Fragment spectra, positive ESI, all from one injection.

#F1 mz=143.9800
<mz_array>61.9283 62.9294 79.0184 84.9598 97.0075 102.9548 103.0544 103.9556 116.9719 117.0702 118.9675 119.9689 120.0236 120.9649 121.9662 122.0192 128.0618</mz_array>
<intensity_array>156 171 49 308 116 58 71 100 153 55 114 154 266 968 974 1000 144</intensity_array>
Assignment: Reads as inorganic or metal-containing ion. Retention time: 5.4 min.

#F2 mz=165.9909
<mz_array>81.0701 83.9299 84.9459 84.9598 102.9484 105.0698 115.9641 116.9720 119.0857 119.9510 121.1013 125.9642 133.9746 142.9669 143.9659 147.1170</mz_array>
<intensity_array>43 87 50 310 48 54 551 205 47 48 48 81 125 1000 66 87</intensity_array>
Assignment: Reads as inorganic or metal-containing ion. Retention time: 5.5 min.

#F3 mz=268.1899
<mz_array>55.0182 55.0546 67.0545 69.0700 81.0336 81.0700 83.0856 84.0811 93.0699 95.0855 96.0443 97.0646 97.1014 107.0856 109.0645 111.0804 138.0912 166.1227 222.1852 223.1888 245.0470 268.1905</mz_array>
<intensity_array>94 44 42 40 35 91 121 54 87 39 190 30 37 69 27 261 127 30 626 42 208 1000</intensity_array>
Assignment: Mass differences fit CH2O2 to 222.1852. C15H26NO3+; most likely C15H25NO3 as [M+H]+. No structure assigned. Class: Carboxylic acids and derivatives. Retention time: 5.5 min.

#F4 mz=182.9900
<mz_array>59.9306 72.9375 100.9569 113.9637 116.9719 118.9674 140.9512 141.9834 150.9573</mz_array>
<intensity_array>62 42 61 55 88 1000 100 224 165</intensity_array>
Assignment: Reads as inorganic or metal-containing ion. Retention time: 5.3 min.

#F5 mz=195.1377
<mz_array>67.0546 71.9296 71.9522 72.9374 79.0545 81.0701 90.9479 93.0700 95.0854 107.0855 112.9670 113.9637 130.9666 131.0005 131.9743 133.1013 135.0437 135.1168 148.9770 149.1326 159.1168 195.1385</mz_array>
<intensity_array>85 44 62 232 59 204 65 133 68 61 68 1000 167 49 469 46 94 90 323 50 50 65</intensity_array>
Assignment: C12H19O2+; most likely C12H18O2 as [M+H]+. No structure assigned. Much of the strong signal is not assigned to this ion. Retention time: 5.2 min.

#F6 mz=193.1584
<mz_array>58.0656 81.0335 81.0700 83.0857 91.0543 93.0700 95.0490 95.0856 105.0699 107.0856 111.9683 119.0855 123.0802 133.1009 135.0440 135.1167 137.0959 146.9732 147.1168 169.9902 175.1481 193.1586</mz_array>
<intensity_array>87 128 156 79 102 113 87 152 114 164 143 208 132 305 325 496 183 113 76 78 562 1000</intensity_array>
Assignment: Mass differences fit H2O to 175.1481, C2H6O to 147.1168, C4H8 to 137.0959. C13H21O+; most likely C13H20O as [M+H]+. No structure assigned. Retention time: 5.2 min.

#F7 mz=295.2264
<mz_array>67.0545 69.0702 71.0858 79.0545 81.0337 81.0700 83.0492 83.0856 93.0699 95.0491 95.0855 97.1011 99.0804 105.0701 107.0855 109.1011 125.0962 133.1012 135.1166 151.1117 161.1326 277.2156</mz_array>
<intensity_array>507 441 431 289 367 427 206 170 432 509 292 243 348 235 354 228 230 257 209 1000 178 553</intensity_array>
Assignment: Mass differences fit H2O to 277.2156. Tentatively the lipid FA 18:3;O (C18H30O3, [M+H]+). Retention time: 5.3 min.

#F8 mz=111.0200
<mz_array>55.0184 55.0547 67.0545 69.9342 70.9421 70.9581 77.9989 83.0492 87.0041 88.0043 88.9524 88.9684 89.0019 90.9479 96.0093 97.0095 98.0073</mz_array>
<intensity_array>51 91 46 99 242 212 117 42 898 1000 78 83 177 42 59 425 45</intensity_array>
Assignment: Small ions: 55.0184 C3H3O+. Retention time: 5.2 min.

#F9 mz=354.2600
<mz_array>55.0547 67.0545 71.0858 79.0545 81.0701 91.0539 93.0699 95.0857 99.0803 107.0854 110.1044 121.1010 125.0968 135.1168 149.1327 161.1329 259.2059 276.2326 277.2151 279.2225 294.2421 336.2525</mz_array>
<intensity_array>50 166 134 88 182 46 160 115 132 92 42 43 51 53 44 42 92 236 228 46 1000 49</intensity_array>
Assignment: Small ions: 93.0699 C7H9+, 81.0701 C6H9+, 67.0545 C5H7+. Retention time: 5.2 min.

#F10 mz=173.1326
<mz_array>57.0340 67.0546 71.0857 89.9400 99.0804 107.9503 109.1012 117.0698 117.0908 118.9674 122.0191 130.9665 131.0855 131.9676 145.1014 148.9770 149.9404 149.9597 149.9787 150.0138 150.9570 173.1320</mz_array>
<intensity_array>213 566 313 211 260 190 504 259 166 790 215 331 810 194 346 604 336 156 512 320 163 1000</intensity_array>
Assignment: Mass differences fit C2H4 to 145.1014, C3H6 to 131.0855, C4H8 to 117.0698. Ion formula probably C13H17+. Possibly formed in the source. Much of the strong signal is not assigned to this ion. Retention time: 5.4 min.

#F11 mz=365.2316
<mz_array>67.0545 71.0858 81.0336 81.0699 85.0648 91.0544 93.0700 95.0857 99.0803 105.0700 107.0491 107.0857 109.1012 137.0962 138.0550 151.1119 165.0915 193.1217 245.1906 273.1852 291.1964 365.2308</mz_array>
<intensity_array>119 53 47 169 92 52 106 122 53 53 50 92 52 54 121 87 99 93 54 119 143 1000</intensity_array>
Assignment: The ion is C21H33O5+. A better scan would help confirm this. Retention time: 5.2 min.

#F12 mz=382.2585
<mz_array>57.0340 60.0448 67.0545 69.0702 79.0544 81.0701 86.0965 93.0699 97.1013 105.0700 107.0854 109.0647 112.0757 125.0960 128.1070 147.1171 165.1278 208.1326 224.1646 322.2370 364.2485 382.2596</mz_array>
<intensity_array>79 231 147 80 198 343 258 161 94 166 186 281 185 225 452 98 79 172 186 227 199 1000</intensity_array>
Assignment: Mass differences fit H2O to 364.2485, C2H4O2 to 322.2370. The ion is C21H36NO5+. A better scan would help confirm this. Retention time: 5.3 min.

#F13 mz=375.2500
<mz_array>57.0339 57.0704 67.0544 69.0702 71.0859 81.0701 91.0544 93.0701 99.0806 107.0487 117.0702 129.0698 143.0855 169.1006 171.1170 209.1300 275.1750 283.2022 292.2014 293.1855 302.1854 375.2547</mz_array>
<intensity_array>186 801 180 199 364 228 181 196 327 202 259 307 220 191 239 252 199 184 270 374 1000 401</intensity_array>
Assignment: Ion formula probably C18H35N2O6+. The call may need more than this one scan. Retention time: 5.3 min.
Structure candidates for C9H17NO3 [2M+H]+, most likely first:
- 9-amino-9-oxononanoic acid, NC(=O)CCCCCCCC(=O)O (0.13)
- other (0.87)

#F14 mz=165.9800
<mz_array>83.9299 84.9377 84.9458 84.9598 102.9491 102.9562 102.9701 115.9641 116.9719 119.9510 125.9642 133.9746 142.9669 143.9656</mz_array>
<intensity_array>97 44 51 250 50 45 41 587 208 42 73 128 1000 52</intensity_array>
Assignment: Reads as inorganic or metal-containing ion. Retention time: 5.3 min.

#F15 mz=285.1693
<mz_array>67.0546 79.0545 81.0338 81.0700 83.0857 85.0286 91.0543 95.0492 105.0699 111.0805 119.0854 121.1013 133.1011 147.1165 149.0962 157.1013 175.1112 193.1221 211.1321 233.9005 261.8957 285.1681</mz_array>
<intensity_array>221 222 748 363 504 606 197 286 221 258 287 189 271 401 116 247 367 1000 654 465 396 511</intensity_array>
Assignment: C15H25O5+; most likely C15H24O5 as [M+H]+. No structure assigned. Class: Fatty Acyls. Retention time: 5.4 min.
Structure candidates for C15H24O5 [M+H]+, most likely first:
- O=C(CCCCCCCc1ccco1)OCC(O)CO (in silico) (0.11)
- CCC=CCC1C(=O)CCC1CC(=O)OCC(O)CO (0.10)
- other (0.79)

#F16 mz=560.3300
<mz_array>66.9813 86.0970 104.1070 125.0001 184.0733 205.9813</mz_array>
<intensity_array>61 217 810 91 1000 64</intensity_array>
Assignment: Ion formula probably C26H52NNaO8P+. This ion alone may not settle the call. Retention time: 5.3 min.

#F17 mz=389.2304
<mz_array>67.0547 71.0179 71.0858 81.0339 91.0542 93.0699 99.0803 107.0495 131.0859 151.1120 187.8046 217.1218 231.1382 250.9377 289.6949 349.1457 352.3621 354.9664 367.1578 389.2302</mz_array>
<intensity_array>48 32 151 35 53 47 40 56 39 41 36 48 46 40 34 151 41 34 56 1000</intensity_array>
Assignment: Ion formula probably C21H34NaO5+. A better scan would help confirm this. Retention time: 5.2 min.

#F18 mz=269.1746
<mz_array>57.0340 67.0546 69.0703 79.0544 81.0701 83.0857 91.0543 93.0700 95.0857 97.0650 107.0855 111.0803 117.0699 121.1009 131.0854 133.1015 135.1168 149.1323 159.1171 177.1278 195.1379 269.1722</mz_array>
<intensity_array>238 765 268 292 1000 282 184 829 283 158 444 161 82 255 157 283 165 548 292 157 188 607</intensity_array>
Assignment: Small ions: 93.0700 C7H9+, 81.0701 C6H9+, 67.0546 C5H7+. Ranked ion formulas (unconfirmed): C15H25O4+ (100% of fragment height). Retention time: 5.4 min.

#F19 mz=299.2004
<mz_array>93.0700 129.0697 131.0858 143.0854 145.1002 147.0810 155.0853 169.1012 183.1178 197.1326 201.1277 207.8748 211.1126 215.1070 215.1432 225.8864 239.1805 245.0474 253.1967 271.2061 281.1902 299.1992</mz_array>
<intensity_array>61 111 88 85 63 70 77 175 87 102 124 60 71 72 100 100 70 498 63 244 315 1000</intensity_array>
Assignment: Mass differences fit H2O to 281.1902, CO to 271.2061, C2H4O2 to 239.1805. The ion is C20H27O2+. Retention time: 5.2 min.

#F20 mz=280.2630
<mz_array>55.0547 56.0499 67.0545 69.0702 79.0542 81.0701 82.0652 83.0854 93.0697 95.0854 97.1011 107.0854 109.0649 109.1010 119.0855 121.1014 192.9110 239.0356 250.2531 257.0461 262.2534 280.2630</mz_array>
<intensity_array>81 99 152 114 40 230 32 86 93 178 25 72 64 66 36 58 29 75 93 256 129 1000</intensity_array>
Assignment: Mass differences fit H2O to 262.2534, CH2O to 250.2531. The ion is C18H34NO+. Retention time: 5.5 min.

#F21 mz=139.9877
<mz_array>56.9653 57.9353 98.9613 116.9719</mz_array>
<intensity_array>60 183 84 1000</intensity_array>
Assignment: Reads as inorganic or metal-containing ion. A better scan would help confirm this. Retention time: 5.5 min.

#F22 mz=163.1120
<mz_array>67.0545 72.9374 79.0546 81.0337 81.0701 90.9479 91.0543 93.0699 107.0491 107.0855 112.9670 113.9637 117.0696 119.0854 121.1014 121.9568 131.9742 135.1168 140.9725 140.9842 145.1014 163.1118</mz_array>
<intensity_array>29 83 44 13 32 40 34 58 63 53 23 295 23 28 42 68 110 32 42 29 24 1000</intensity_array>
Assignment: Mass differences fit CO to 135.1168, C2H2O to 121.1014, C4H8 to 107.0491. Ion formula probably C11H15O+. Retention time: 5.5 min.

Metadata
Organism: Mus musculus
Mass spectrometer: Q Exactive
Sample: extract: methanol-water (1:1); material: kidney; sex: female; method: C18 reverse phase, positive ESI, Q Exactive
Data set: ABX 3D Mouse Plates 17-21
